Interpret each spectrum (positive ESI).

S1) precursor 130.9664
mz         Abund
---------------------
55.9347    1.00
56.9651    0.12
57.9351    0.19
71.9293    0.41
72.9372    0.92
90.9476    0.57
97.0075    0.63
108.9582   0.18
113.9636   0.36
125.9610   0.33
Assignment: Reads as inorganic or metal-containing ion. RT = 275 s

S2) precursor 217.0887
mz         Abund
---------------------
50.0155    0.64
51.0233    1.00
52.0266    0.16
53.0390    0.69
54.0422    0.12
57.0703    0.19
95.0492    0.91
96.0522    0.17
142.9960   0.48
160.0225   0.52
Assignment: Low-mass fragments fit 95.0492 C6H7O+, 57.0703 C4H9+, 53.0390 C4H5+, 51.0233 C4H3+. Ranked ion formulas (unconfirmed): C10H17O3S+ 0.22. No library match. RT = 273 s

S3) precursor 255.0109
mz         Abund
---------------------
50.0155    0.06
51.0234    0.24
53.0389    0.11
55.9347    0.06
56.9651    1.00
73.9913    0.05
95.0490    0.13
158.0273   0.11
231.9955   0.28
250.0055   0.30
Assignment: Low-mass fragments fit 53.0389 C4H5+, 51.0234 C4H3+. No confident formula. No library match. RT = 275 s

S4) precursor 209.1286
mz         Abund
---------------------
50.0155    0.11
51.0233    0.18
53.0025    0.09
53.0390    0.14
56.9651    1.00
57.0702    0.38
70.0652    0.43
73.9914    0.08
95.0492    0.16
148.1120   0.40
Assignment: Best ion formula, uncertain: C11H17N2O2+. This spectrum alone may not be enough to confirm it. RT = 274 s.
Annotated peaks: 148.1120: C10H14N+ loss of CH3NO2; 95.0492: C6H7O+ loss of C5H10N2O; 70.0652: C4H8N+ loss of C7H9NO2; 57.0702: C4H9+ loss of C7H8N2O2; 53.0390: C4H5+ loss of C7H12N2O2; 53.0025: C3HO+ loss of C8H16N2O; 51.0233: C4H3+ loss of C7H14N2O2; 50.0155: C4H2+•

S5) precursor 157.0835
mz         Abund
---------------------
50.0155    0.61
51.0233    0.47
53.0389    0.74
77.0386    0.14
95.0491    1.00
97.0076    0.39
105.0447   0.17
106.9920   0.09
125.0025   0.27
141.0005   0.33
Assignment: Best ion formula, uncertain: C6H14NaO3+. This spectrum alone may not be enough to confirm it. RT = 274 s

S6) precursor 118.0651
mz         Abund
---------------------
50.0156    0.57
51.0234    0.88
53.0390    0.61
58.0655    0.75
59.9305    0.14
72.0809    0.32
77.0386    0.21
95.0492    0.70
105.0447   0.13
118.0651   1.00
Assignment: Composition C8H8N+; not identified further. RT = 275 s

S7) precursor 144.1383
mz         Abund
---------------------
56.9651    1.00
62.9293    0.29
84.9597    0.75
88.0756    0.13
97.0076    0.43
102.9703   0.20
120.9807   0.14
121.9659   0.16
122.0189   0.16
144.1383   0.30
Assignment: Composition C8H18NO+; not identified further. A better scan would help confirm this. Much of the strong signal is not assigned to this ion. RT = 273 s

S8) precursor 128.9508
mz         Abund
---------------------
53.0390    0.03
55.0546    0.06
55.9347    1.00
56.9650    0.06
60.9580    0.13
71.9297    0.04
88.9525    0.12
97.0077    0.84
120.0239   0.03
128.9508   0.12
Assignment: Probably not a sample metabolite as such: iron adduct ion, FeC2H3NO2+. RT = 274 s

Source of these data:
Sample origin: Homo sapiens
Mass spectrometer: Q Exactive
Study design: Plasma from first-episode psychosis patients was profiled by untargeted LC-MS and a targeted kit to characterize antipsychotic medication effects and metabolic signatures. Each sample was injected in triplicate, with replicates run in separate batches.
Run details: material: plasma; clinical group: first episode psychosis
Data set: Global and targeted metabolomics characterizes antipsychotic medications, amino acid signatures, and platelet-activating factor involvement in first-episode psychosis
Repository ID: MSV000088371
